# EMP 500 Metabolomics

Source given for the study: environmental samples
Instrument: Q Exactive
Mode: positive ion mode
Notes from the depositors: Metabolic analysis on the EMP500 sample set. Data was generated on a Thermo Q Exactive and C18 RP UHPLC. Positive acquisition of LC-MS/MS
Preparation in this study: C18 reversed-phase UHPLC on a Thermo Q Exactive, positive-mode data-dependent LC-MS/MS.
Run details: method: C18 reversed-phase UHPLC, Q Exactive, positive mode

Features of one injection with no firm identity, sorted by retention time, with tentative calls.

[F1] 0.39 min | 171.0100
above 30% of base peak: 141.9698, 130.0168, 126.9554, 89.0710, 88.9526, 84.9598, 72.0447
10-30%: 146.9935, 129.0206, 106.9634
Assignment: No confident match or formula.

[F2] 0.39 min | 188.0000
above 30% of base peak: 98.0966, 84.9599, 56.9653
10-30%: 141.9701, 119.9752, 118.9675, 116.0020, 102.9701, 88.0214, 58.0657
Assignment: No annotation.

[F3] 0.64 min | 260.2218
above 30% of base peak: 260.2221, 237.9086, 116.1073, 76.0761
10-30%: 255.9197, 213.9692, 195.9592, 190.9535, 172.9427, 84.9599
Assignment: Small ions: 116.1073 C6H14NO+, 76.0761 C3H10NO+.

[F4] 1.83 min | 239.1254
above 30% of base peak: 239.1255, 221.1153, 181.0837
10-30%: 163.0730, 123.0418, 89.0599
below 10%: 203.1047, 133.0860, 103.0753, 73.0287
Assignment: Ion C11H20NaO4+, likely [M+Na]+ of C11H20O4; structure open. A better scan would help confirm this.

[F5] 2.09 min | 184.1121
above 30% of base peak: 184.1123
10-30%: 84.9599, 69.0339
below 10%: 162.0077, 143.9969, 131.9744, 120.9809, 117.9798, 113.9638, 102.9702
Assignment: Tentative composition C13H14N+. May be an in-source fragment.

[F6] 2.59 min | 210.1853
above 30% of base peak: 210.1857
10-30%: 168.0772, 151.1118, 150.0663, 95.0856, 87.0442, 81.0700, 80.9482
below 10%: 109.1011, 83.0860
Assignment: The ion is C13H24NO+. This ion alone may not settle the call.

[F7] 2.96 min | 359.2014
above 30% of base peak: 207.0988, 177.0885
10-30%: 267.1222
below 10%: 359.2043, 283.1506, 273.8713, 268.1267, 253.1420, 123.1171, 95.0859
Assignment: Fragment formulas: 207.0988 C7H15N2O5+, 177.0885 C7H9N6+. The ion is C14H27N6O5+. Likely class: Organonitrogen compounds.
Structure candidates for C14H28N6O6 [M+H-H2O]+, most likely first: COCN(CO)c1nc(N(COC)COC)nc(N(COC)COC)n1 (30%) | something else (70%)

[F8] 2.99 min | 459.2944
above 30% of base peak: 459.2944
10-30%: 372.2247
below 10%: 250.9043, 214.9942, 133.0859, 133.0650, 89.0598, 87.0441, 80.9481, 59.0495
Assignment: Fragment formulas: 372.2247 C19H31N3NaO3+, 133.0650 C9H9O+, 87.0441 C4H7O2+, 59.0495 C3H7O+. Ion C23H40N4NaO4+, likely [M+Na]+ of C23H40N4O4; structure open.
Structure candidates for C23H40N4O4 [M+Na]+, most likely first: CC1=CC(CNC(=O)N2CCOCC2)C(C(C)C)CC1CC(=O)N1CC[N+](C)([O-])CC1 (in silico) (17%) | CCC(C)(C)C1CCC2(CC1)NC(=O)N(CC(=O)NCC(C)(C)N1CCOCC1)C2=O (3%) | something else (80%)
